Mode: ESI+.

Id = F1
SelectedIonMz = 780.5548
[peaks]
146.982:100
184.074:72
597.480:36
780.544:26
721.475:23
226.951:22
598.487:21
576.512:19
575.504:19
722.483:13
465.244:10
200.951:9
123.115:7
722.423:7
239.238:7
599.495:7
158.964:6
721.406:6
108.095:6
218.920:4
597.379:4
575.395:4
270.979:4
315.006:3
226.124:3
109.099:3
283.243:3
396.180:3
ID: A weak lead: PC 34:2, C42H80NO8P, [M+Na]+. Estimated probability 0.59. tR 10.2 min.
Annotated peaks: m/z 780.544 C42H80NNaO8P+ precursor; m/z 721.475 C39H71NaO8P+ loss of C3H9N; m/z 239.238 C16H31O+; m/z 146.982 C2H5NaO4P+

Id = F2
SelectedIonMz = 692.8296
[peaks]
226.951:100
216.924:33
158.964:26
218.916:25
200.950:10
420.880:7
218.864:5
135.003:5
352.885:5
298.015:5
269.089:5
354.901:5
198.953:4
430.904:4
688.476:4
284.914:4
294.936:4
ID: Reads as inorganic or metal-containing ion. Estimated probability 0.80. tR 10.2 min.

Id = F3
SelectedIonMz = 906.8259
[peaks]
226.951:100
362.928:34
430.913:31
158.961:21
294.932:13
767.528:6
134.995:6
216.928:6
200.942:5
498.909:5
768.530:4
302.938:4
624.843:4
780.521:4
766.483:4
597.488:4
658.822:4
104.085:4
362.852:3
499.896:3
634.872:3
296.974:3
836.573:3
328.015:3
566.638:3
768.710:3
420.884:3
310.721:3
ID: Probably not a sample metabolite as such: salt cluster ion, C13H13O26Na14+. Estimated probability 0.90. tR 10.3 min.

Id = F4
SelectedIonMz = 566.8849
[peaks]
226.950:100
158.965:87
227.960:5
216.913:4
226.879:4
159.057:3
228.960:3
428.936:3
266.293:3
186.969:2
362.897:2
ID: Reads as inorganic or metal-containing ion. Estimated probability 0.80. tR 10.3 min.

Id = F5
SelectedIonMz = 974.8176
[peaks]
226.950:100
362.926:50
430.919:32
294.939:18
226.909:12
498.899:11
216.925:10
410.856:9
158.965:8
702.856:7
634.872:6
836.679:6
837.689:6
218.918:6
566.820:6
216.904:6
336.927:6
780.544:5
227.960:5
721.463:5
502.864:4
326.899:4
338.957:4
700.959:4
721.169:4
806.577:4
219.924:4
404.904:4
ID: Best ion formula, uncertain: C63H108NO6+. A better scan would help confirm this. Some main peaks are unassigned, so the spectrum may be mixed. tR 10.4 min.

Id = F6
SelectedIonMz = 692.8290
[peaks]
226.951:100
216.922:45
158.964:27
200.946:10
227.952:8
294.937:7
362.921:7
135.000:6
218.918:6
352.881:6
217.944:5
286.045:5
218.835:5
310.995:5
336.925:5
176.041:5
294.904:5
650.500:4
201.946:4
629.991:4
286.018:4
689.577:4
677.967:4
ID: Reads as inorganic or metal-containing ion. Estimated probability 0.80. tR 10.6 min.

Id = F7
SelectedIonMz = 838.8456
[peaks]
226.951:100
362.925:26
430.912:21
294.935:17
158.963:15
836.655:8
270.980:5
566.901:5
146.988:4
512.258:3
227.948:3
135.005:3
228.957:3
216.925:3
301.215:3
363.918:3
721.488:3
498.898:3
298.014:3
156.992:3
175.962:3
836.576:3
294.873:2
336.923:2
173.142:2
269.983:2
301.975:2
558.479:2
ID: Probably not a sample metabolite as such: salt cluster ion, C12H8O20F6Na11+. Estimated probability 0.89. tR 10.6 min.

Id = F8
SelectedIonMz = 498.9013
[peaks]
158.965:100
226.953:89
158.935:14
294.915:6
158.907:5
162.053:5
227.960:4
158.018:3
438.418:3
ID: Reads as inorganic or metal-containing ion. Estimated probability 0.80. tR 10.6 min.

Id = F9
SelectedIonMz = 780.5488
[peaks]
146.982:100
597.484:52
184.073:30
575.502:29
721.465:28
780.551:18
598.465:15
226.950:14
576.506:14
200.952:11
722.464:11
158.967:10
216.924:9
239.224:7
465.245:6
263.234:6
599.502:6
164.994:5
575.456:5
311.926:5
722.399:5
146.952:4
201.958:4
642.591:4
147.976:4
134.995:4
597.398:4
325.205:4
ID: Best ion formula, uncertain: C44H79NO8P+. tR 10.7 min.

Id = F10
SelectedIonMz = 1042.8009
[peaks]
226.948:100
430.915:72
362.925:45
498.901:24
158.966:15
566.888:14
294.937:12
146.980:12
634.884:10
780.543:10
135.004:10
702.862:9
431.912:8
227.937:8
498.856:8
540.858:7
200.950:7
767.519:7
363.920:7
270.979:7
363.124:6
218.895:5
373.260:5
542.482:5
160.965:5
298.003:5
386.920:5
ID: Probably not a sample metabolite as such: salt cluster ion, C15H13O28F3Na15+. Estimated probability 0.95. tR 10.8 min.

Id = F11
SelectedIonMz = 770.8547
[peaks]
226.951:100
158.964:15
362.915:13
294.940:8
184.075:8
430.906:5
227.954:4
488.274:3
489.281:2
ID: Probably not a sample metabolite as such: salt cluster ion, C11H7O18F6Na10+. Estimated probability 0.90. tR 10.8 min.

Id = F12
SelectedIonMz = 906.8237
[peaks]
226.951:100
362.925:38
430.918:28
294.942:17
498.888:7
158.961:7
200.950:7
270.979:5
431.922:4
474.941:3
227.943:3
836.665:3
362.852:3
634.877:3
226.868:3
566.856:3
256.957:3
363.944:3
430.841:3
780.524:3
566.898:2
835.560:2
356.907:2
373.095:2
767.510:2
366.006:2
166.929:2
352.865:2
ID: Probably not a sample metabolite as such: salt cluster ion, C13H13O26Na14+. Estimated probability 0.90. tR 10.8 min.

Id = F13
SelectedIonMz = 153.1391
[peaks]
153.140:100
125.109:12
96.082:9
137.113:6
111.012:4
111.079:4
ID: The ion is C9H17N2+. tR 10.9 min.

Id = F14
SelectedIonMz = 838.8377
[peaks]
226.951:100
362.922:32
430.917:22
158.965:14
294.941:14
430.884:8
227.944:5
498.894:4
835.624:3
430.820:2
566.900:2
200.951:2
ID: Probably not a sample metabolite as such: salt cluster ion, C12H8O20F6Na11+. Estimated probability 0.89. tR 11.2 min.

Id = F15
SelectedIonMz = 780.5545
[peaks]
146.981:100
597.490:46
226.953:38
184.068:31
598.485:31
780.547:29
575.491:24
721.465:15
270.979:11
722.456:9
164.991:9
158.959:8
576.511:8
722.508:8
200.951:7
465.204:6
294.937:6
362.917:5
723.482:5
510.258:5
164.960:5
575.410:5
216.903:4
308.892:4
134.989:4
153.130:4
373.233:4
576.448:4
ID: Probably PC 34:2, C42H80NO8P, as [M+Na]+. Another ion of the same compound would help confirm this. Estimated probability 0.85. tR 11.2 min.
Annotated peaks: m/z 780.547 C42H80NNaO8P+ precursor; m/z 510.258 C24H42NNaO7P+; m/z 164.991 C2H7NaO5P+; m/z 164.960 C3H2O6P+; m/z 146.981 C2H5NaO4P+

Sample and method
Source given for the study: animalia
Instrument: maXis
Preparation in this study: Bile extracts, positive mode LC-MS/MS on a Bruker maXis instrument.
Material: bile
Method: positive mode LC-MS/MS, maXis
Study: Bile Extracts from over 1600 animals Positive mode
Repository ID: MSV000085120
